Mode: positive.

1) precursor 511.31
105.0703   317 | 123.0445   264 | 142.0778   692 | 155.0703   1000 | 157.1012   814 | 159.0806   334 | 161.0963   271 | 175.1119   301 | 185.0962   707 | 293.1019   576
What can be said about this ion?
Likely formula C27H40O8 ([M+NH4]+, ion C27H44NO8+). The selected precursor is its M+1 isotope peak. Retention 6.7 min.

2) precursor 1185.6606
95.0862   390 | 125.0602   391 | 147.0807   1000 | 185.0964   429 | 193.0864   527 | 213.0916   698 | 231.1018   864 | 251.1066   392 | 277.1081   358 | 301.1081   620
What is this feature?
Low-mass fragments fit 125.0602 C7H9O2+, 95.0862 C7H11+. Formula: undetermined. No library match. Retention 6.8 min.

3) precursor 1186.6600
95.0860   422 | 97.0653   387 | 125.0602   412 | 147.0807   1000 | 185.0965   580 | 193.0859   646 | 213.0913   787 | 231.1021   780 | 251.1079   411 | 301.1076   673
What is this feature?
Low-mass fragments fit 125.0602 C7H9O2+, 97.0653 C6H9O+, 95.0860 C7H11+. Formula: undetermined. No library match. Retention 6.8 min.

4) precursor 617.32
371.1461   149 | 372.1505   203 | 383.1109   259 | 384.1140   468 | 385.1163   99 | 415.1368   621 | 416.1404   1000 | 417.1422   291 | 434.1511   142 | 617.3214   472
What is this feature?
Best ion formula, uncertain: C32H48NaO10+. The selected precursor is its M+2 isotope peak. Retention 6.8 min.

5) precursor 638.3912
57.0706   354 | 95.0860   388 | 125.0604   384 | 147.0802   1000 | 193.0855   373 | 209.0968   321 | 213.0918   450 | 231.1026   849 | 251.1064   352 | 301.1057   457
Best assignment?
Low-mass fragments fit 125.0604 C7H9O2+, 95.0860 C7H11+. Formula: undetermined. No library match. Retention 6.8 min.

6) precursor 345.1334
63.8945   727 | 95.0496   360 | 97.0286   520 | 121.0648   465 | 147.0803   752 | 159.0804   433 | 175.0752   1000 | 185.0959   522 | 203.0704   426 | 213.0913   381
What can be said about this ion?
Low-mass fragments fit 121.0648 C8H9O+, 97.0286 C5H5O2+, 95.0496 C6H7O+. Formula: undetermined. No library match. Retention 6.9 min.

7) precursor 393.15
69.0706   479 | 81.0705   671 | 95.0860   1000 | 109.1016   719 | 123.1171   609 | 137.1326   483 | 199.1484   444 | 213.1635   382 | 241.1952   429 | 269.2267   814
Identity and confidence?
Low-mass fragments fit 137.1326 C10H17+, 123.1171 C9H15+, 109.1016 C8H13+, 95.0860 C7H11+, 81.0705 C6H9+, 69.0706 C5H9+. Formula: undetermined. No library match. Retention 6.9 min.

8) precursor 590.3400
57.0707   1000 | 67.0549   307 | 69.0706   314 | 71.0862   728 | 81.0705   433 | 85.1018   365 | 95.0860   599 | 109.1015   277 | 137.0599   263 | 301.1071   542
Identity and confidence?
Best ion formula, uncertain: C33H49O9+. The selected precursor is its M+1 isotope peak. Retention 7.1 min.

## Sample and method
Species: Euphorbiaceae
Mass spectrometer: Q-Exactive Plus
Preparation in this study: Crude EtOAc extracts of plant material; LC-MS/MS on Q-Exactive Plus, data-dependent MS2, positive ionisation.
Method: Q-Exactive Plus, ddMS2, positive mode
Material: plant crude extract
Extract: ethyl acetate
Setting: New Caledonia
Study: New Caledonian Euphorbiaceae part2
